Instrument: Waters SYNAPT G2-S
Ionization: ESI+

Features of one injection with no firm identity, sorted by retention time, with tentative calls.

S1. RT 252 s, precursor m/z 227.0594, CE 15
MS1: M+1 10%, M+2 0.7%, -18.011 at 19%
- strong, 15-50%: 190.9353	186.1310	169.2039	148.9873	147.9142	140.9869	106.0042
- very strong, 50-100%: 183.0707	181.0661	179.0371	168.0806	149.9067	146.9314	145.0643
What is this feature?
Tentative composition C8H11N4O2S+. A better scan would help confirm this. Some main peaks are unassigned, so the spectrum may be mixed.

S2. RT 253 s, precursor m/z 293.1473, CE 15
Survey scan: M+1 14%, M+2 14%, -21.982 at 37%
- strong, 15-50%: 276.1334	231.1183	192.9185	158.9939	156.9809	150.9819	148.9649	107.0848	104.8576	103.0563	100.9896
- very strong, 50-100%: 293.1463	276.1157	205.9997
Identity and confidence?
Composition C13H22N2NaO4+; not identified further. Another ion of the same compound would help confirm this. Some main peaks are unassigned, so the spectrum may be mixed.

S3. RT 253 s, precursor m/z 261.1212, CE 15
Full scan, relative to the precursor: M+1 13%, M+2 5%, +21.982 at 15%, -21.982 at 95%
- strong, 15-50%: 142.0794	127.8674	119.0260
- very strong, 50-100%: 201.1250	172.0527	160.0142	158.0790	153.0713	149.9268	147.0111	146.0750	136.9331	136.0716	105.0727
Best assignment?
Tentative composition C12H18N2NaO3+. Another ion of the same compound would help confirm this. Some main peaks are unassigned, so the spectrum may be mixed.

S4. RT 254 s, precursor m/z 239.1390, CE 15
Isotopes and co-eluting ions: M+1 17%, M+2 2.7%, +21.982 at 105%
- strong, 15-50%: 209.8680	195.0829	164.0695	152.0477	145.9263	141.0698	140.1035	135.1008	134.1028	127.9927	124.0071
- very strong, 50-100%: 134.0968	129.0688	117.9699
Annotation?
Composition C12H19N2O3+; not identified further. A better scan would help confirm this. Some main peaks are unassigned, so the spectrum may be mixed.

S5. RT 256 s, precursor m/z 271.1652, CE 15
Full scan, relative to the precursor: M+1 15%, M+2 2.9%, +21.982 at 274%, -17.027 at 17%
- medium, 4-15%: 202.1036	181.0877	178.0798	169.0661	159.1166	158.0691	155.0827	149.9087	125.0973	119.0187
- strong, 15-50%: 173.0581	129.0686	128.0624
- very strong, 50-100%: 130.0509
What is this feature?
Ion C13H23N2O4+, likely [M+H]+ of C13H22N2O4; structure open. Class: Carboxylic acids and derivatives. A better scan would help confirm this.
Peak formulas, by exact mass: 125.0973 = C8H13O+ | 129.0686 = C10H9+ | 130.0509 = C5H8NO3+ | 155.0827 = C7H11N2O2+ | 159.1166 = C12H15+

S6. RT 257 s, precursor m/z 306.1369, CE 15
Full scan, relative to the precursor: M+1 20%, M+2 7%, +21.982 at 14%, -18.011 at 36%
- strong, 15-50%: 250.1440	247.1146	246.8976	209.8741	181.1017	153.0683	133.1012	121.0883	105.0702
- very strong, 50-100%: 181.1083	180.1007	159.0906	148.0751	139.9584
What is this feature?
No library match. No confident formula. By mass alone: 133.1012 C10H13+, 105.0702 C8H9+.

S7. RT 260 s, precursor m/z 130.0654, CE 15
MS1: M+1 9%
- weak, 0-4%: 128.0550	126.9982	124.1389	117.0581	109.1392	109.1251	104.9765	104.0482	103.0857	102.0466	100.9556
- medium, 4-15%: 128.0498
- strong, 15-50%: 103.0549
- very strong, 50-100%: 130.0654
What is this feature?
Ion C9H8N+, likely [M+H]+ of C9H7N; structure open.
Structure candidates for C9H7N [M+H]+, most likely first: Isoquinoline, c1ccc2cnccc2c1, p=0.15 | Quinoline, c1ccc2ncccc2c1, p=0.05 | 3-[(1E)-1-Buten-3-yn-1-yl] pyridine, C#CC=Cc1cccnc1, p=0.05 | none of these, p=0.75
Peak formulas, by exact mass: 103.0549 = C8H7+ | 104.0482 = C7H6N+ | 130.0654 = C9H8N+ (precursor)

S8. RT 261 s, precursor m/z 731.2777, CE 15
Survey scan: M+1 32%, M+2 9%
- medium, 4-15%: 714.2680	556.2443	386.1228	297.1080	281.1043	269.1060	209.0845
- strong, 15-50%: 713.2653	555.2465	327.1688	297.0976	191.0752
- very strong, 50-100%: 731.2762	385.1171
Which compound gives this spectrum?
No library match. No confident formula. Precursor loses H2O to 713.2653, C6H8O6 to 555.2465.

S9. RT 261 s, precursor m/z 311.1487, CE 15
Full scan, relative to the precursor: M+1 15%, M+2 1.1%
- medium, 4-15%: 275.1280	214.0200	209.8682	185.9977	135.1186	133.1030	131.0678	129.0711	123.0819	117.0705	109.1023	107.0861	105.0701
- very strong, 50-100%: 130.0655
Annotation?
Composition C16H23O6+; not identified further. A better scan would help confirm this. Some main peaks are unassigned, so the spectrum may be mixed.

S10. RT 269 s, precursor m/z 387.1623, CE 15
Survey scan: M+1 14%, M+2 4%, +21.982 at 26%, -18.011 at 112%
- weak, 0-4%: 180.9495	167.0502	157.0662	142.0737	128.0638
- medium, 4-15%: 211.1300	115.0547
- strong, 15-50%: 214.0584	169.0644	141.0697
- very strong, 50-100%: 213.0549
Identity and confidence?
Tentative composition C16H28NaO9+. Another ion of the same compound would help confirm this. Some main peaks are unassigned, so the spectrum may be mixed.

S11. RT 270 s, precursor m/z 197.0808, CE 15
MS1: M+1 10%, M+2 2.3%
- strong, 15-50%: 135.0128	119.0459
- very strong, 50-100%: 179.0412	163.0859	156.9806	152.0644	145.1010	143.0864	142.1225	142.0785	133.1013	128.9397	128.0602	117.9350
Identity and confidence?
Composition C10H13O4+; not identified further. A better scan would help confirm this. Some main peaks are unassigned, so the spectrum may be mixed.

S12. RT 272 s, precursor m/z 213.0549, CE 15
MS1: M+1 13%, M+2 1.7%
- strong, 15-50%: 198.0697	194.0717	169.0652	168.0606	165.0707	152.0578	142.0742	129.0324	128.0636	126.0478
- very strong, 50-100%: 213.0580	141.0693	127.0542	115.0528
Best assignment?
Tentative composition C13H9O3+.

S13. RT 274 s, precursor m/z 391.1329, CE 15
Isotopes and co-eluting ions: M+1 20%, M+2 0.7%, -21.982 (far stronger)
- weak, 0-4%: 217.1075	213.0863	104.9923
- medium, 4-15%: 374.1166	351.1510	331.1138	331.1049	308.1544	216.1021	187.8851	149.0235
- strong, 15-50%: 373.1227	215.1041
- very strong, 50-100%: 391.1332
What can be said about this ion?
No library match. No confident formula. Precursor loses H2O to 373.1227, C2H4O2 to 331.1138.

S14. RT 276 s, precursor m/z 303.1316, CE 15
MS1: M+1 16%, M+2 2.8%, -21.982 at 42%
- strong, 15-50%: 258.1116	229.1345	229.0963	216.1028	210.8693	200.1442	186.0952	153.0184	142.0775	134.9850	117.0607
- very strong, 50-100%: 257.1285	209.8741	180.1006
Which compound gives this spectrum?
Ion C14H20N2NaO4+, likely [M+Na]+ of C14H20N2O4; structure open. Class: Carboxylic acids and derivatives. Another ion of the same compound would help confirm this.
Peak formulas, by exact mass: 153.0184 = C7H5O4+ | 216.1028 = C13H14NO2+ | 229.1345 = C14H17N2O+ | 257.1285 = C13H18N2NaO2+ | 258.1116 = C13H17NNaO3+

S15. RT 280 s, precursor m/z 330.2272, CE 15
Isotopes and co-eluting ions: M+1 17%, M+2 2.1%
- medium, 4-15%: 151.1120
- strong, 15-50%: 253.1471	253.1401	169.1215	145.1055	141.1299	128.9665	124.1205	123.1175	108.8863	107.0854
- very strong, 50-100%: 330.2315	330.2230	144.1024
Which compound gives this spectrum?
Tentative composition C17H32NO5+.

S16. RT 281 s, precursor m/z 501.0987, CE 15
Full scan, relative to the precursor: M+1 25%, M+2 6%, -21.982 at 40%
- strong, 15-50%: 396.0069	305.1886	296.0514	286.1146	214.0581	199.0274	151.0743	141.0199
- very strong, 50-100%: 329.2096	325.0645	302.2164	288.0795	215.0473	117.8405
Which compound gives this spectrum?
Tentative composition C22H22NaO12+. A better scan would help confirm this. Some main peaks are unassigned, so the spectrum may be mixed.

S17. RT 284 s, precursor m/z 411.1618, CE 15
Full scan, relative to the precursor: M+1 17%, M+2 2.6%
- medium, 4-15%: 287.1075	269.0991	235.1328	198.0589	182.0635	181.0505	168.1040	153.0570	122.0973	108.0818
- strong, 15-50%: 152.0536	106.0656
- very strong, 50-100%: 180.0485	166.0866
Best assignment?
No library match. No confident formula. By mass alone: 122.0973 C8H12N+, 108.0818 C7H10N+, 106.0656 C7H8N+.

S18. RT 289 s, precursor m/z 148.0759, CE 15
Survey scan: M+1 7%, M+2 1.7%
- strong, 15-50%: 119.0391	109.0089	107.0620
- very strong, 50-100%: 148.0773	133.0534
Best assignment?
Tentative composition C9H10NO+.
Structure candidates for C9H9NO [M+H]+, most likely first: CC1C=C(O)c2ccncc21, p=0.10 | none of these, p=0.90

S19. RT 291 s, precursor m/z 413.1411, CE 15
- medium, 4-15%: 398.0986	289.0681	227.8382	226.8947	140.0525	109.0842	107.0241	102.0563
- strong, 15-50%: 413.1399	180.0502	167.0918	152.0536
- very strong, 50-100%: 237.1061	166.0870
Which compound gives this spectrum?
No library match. No confident formula. By mass alone: 102.0563 C4H8NO2+. The spectrum may be mixed.

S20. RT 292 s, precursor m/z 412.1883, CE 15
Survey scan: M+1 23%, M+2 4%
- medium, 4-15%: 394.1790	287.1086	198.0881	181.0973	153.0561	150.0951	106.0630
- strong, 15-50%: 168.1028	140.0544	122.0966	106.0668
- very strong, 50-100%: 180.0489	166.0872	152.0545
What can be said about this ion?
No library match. Tentative formulas, best first: C19H30N3O5S+, score 0.22. Precursor loses H2O to 394.1790. By mass alone: 122.0966 C8H12N+.

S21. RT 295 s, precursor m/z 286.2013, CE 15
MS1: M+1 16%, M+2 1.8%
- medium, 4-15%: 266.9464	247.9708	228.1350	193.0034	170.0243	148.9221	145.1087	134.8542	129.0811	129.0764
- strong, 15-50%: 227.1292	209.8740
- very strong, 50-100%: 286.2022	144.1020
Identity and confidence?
Tentative composition C15H28NO4+.
Peak formulas, by exact mass: 144.1020 = C7H14NO2+ | 227.1292 = C12H19O4+ | 286.2022 = C15H28NO4+ (precursor)

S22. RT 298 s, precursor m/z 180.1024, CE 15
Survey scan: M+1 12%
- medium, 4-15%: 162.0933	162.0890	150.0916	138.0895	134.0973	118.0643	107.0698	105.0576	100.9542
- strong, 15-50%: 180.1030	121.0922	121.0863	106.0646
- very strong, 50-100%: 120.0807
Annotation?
Composition C10H14NO2+; not identified further. A better scan would help confirm this.
Structure candidates for C10H13NO2 [M+H]+, most likely first: methyl 2-methyl-2-pyridin-3-ylpropanoate, COC(=O)C(C)(C)c1cccnc1, p=0.10 | none of these, p=0.90
Peak formulas, by exact mass: 106.0646 = C7H8N+ | 118.0643 = C8H8N+ | 120.0807 = C8H10N+ | 134.0973 = C9H12N+ | 150.0916 = C9H12NO+ | 180.1030 = C10H14NO2+ (precursor)

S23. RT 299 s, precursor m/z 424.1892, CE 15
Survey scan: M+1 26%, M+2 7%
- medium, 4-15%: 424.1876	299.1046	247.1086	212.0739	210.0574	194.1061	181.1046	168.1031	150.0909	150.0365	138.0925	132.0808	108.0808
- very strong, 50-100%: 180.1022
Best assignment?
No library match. Tentative formulas, best first: C20H30N3O5S+, score 0.18. By mass alone: 138.0925 C8H12NO+, 132.0808 C9H10N+, 108.0808 C7H10N+.

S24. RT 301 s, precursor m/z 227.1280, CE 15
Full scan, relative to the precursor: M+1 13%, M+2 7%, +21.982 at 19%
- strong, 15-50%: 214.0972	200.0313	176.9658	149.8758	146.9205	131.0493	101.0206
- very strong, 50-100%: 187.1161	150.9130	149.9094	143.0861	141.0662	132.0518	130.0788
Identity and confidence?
Tentative composition C12H19O4+. A better scan would help confirm this. Some main peaks are unassigned, so the spectrum may be mixed.

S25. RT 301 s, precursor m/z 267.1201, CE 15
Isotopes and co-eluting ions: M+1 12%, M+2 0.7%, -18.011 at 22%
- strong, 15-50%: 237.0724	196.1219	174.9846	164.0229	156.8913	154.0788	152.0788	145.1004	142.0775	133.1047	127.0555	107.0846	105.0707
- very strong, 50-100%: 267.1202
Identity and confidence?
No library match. No confident formula. By mass alone: 127.0555 C10H7+, 105.0707 C8H9+.

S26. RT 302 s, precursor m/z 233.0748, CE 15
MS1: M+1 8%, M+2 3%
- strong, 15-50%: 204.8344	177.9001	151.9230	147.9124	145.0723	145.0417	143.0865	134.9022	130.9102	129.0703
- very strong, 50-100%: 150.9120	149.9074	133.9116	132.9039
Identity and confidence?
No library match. No confident formula. By mass alone: 143.0865 C11H11+, 129.0703 C10H9+.

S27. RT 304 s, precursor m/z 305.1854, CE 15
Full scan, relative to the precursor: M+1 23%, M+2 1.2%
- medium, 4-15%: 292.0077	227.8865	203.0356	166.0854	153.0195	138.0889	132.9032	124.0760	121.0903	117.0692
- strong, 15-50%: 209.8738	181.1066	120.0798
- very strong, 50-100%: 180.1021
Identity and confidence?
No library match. No confident formula.

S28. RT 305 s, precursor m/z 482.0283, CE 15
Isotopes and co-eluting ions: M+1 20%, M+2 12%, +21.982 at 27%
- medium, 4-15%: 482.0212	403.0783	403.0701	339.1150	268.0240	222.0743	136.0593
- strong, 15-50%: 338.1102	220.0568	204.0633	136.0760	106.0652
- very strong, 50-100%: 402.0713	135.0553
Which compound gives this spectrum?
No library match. No confident formula. Precursor loses SO3 to 402.0713. By mass alone: 106.0652 C7H8N+.

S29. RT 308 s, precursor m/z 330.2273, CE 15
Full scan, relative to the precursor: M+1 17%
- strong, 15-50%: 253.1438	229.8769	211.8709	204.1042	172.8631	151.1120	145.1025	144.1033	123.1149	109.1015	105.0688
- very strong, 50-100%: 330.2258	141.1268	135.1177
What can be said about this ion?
Tentative composition C17H32NO5+.
